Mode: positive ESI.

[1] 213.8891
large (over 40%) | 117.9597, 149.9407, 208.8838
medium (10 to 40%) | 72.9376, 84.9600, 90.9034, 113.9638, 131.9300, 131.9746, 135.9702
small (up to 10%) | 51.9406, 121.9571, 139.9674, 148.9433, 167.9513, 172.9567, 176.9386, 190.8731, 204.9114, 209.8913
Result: Likely inorganic or metal-containing ion. (p = 0.80). RT = 11.9 min

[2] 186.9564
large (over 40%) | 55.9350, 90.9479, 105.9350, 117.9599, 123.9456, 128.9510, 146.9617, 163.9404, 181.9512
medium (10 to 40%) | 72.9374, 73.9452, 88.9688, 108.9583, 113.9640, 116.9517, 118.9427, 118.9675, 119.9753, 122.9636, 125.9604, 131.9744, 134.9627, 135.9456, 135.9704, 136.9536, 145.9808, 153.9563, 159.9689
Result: Likely inorganic or metal-containing ion. (p = 0.80). RT = 11.9 min

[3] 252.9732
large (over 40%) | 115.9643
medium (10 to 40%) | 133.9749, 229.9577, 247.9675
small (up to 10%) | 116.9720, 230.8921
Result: Likely inorganic or metal-containing ion. (p = 0.80). RT = 11.9 min

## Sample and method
Source: Mus musculus
Instrument: Q Exactive
Run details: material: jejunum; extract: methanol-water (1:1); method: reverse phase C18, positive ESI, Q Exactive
Dataset: ABX 3D Mouse Plates 1-16
Tags: 3DMouse
